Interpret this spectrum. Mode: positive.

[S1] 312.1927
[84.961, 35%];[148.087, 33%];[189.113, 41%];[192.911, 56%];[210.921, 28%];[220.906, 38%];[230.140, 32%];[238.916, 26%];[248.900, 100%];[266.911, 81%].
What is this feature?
Tentative composition C16H22N7+. Another ion of the same compound would help confirm this. Some main peaks are unassigned, so the spectrum may be mixed. RT 470 s.

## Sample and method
Listed for the study as a whole: Homo sapiens, environmental samples
Acquired on: Orbitrap (Q-Exactive)
Study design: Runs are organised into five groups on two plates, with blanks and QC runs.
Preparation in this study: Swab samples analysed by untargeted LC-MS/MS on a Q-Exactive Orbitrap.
Material: swab
